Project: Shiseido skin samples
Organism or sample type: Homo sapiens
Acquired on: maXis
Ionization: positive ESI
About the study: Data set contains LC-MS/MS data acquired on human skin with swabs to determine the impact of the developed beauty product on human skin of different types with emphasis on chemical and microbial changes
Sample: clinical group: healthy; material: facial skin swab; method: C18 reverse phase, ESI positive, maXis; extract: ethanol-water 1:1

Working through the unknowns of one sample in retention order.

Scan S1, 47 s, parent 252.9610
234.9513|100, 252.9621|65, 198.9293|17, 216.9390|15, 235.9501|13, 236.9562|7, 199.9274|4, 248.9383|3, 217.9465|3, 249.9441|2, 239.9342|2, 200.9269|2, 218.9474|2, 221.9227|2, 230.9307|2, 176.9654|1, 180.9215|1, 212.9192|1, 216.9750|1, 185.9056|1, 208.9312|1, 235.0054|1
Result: Likely inorganic or metal-containing ion.

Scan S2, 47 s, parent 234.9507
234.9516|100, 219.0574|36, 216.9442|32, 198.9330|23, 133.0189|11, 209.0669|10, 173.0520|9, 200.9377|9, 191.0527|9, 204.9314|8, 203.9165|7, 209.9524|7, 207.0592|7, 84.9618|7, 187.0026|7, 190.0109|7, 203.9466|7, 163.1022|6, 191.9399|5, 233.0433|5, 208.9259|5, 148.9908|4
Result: Likely inorganic or metal-containing ion. This scan alone may not settle the call.

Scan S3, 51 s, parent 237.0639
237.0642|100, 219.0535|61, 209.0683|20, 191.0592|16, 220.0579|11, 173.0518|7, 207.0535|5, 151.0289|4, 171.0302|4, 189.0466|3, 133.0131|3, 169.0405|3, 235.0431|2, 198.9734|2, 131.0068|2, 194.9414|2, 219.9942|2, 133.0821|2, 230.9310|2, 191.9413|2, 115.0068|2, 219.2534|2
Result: Losses from the precursor: H2O to 219.0535, CO to 209.0683, CH2O2 to 191.0592. C14H9N2O2+; most likely C14H8N2O2 as [M+H]+. No structure assigned. This scan alone may not settle the call.
Ranked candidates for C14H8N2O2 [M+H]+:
  O=c1[nH]c2cc3c4c(cccc4c2[nH]c1=O)C=C3: 22%
  O=c1ccc2nc(O)cc3c4ccccc4n1c23: 9%
  O=c1cccc(C#CC#Cc2cccc(=O)[nH]2)[nH]1: 7%
  not listed: 62%

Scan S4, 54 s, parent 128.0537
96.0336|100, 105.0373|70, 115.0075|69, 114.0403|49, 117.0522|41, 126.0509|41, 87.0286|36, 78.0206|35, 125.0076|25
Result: Tentative composition C6H10NS+. This scan alone may not settle the call. Some main peaks are unassigned, so the spectrum may be mixed.

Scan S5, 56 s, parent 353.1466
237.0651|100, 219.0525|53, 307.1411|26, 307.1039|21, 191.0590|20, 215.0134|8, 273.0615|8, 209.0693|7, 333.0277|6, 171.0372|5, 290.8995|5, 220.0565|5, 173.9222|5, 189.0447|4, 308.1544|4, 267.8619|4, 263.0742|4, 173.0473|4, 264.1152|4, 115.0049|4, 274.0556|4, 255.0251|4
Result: Losses from the precursor: CH2O2 to 307.1411, C2H6O to 307.1039. Main product ions: 307.1411 C19H19N2O2+, 237.0651 C14H9N2O2+, 191.0590 C13H7N2+. Tentative composition C20H21N2O4+.

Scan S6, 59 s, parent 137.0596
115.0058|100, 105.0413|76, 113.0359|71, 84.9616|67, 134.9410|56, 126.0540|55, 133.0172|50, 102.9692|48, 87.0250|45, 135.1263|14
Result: Composition C8H9O2+; not identified further. This scan alone may not settle the call. Some main peaks are unassigned, so the spectrum may be mixed.

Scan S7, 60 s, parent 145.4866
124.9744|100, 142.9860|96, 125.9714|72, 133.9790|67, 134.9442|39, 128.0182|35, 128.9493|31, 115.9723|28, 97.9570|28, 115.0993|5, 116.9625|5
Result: Likely inorganic or metal-containing ion.

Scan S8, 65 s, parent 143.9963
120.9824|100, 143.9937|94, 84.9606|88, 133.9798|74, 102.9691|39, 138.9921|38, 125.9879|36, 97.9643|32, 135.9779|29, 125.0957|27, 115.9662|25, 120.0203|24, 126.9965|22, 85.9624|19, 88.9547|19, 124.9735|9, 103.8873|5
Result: Likely inorganic or metal-containing ion. This scan alone may not settle the call.

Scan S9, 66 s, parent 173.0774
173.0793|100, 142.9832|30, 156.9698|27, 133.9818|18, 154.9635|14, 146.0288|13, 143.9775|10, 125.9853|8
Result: Tentative composition C6H14NaO4+. Another ion of the same compound would help confirm this. Some main peaks are unassigned, so the spectrum may be mixed.

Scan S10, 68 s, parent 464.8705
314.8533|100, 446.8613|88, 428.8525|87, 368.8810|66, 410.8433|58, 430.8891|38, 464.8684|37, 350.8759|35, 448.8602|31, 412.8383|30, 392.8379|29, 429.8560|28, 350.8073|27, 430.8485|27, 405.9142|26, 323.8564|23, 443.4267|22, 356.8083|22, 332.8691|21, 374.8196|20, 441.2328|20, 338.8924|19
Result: Losses from the precursor: H2O to 446.8613, 2 H2O to 428.8525. Formula: undetermined. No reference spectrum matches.

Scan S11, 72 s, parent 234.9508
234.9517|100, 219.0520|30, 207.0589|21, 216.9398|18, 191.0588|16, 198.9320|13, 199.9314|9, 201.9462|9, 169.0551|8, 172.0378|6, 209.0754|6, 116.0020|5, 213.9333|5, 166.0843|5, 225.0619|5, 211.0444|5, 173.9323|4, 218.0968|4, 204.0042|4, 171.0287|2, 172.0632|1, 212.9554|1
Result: Likely inorganic or metal-containing ion. This scan alone may not settle the call.

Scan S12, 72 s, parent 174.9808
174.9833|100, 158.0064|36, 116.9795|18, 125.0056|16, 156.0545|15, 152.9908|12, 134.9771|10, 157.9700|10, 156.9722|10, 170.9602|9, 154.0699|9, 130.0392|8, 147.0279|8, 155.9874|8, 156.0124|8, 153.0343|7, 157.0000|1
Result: Likely inorganic or metal-containing ion. This scan alone may not settle the call.

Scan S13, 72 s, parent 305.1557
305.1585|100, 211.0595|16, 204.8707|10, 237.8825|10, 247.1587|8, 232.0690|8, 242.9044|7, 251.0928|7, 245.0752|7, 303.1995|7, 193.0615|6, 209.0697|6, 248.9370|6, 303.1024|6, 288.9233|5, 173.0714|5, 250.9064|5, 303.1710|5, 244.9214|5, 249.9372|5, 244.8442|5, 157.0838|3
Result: Tentative composition C12H26NaO7+. Another ion of the same compound would help confirm this.

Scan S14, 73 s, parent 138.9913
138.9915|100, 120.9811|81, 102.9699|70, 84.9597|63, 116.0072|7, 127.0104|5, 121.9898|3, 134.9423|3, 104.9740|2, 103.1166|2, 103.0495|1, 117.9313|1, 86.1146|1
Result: Reads as calcium adduct ion (CaCH7O5+).

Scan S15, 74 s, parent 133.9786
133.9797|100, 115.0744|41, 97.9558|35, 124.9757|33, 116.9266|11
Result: Likely inorganic or metal-containing ion. This scan alone may not settle the call.

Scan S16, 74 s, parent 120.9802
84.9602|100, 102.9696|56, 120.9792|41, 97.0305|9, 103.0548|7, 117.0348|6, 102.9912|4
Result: Reads as calcium adduct ion (CaCH5O4+). This scan alone may not settle the call.

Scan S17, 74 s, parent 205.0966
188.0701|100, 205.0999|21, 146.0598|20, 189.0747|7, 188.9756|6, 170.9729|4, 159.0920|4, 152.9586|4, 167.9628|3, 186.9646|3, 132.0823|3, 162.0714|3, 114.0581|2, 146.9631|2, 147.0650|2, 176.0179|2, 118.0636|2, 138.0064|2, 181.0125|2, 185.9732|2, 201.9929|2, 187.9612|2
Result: Losses from the precursor: NH3 to 188.0701. C11H13N2O2+; most likely C11H12N2O2 as [M+H]+. No structure assigned. This scan alone may not settle the call.
Ranked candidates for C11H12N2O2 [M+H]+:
  Tryptophan, NC(Cc1c[nH]c2ccccc12)C(=O)O: 27%
  2-(1H-indol-3-ylmethylamino)acetic acid, O=C(O)CNCc1c[nH]c2ccccc12: 4%
  not listed: 69%

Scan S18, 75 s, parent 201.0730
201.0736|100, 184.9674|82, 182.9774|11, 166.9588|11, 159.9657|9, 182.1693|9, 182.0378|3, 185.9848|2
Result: Likely inorganic or metal-containing ion. This scan alone may not settle the call.

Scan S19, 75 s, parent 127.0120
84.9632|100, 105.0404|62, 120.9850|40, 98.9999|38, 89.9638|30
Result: Likely inorganic or metal-containing ion. This scan alone may not settle the call.

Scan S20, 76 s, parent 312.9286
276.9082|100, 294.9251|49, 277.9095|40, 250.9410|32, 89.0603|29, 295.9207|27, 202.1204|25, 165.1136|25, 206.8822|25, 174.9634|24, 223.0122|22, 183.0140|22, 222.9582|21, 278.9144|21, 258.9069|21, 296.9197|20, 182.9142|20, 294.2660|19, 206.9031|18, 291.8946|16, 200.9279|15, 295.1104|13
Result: Likely inorganic or metal-containing ion. This scan alone may not settle the call.

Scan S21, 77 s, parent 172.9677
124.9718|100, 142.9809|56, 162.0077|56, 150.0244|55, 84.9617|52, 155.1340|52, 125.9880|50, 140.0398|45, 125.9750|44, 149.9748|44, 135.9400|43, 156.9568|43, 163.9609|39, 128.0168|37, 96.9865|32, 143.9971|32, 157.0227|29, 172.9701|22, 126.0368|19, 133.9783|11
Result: Likely inorganic or metal-containing ion. This scan alone may not settle the call.

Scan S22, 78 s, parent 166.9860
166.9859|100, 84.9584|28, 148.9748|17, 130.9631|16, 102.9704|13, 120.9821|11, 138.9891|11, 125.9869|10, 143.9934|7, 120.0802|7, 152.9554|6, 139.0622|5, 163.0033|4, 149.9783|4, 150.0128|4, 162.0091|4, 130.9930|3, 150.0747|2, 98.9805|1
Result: Likely inorganic or metal-containing ion.
